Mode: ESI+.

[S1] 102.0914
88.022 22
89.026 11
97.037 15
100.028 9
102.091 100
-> Best ion formula, uncertain: C5H12NO+. Retention 0.7 min.

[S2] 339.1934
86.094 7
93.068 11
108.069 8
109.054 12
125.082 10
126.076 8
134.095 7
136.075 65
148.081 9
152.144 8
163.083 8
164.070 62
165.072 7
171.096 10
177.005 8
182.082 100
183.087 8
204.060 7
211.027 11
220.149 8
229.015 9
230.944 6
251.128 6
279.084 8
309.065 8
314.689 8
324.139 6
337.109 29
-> Best ion formula, uncertain: C17H27N2O5+. A better scan would help confirm this. Retention 2.7 min.
Peaks: 136.075: C8H10NO+; 152.144: C10H18N+; 164.070: C9H10NO2+; 182.082: C9H12NO3+; 251.128: C14H19O4+ (C3H8N2O lost)

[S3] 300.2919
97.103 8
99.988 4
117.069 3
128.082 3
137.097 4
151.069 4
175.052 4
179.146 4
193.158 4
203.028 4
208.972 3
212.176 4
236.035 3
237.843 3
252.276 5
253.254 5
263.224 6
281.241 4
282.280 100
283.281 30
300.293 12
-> The ion is C18H38NO2+. A better scan would help confirm this. Retention 4.4 min.
Peaks: 253.254: C17H33O+ (CH5NO lost); 282.280: C18H36NO+ (H2O lost); 300.293: precursor

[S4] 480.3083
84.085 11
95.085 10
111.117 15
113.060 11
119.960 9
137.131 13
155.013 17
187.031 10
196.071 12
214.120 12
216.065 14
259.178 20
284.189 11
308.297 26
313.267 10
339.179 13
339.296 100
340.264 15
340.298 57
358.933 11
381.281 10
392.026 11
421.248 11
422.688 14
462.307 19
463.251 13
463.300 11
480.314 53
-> By mass alone: 113.060 C6H9O2+, 111.117 C8H15+. Retention 4.8 min.

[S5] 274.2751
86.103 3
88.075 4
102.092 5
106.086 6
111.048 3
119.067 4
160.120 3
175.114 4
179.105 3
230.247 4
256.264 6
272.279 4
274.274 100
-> [M+H]+ of C16H35NO2; a weak lead is Lauryldiethanolamine, CCCCCCCCCCCCN(CCO)CCO or something close to it. Retention 3.8 min.
Ranked candidates: Lauryldiethanolamine, CCCCCCCCCCCCN(CCO)CCO as [M+H]+ 0.34; Palmitic acid, CCCCCCCCCCCCCCCC(=O)O as [M+NH4]+ 0.05; not listed 0.61
Peaks: 88.075: C4H10NO+; 102.092: C5H12NO+; 106.086: C4H12NO2+; 230.247: C14H32NO+ (C2H4O lost); 256.264: C16H34NO+ (H2O lost); 274.274: precursor

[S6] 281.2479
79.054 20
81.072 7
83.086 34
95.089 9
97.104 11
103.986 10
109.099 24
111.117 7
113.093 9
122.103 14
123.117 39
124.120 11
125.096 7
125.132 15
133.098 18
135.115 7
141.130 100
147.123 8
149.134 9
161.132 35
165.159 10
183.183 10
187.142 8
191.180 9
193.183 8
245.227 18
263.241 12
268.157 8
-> The ion is C18H33O2+. Some main peaks are unassigned, so the spectrum may be mixed. Retention 5.6 min.

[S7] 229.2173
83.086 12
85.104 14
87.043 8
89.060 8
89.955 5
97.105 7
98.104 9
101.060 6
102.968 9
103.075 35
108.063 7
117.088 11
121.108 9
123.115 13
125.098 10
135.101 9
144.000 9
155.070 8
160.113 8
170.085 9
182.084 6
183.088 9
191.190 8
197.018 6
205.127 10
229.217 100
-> Ion C14H29O2+, likely [M+H]+ of C14H28O2; structure open. Retention 6.0 min.

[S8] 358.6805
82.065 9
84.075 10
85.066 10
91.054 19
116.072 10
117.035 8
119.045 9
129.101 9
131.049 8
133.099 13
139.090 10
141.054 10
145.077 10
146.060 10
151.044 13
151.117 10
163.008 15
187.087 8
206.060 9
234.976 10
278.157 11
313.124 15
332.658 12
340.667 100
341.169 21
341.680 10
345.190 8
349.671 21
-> By mass alone: 91.054 C7H7+, 85.066 C5H9O+, 82.065 C5H8N+. Retention 2.6 min.
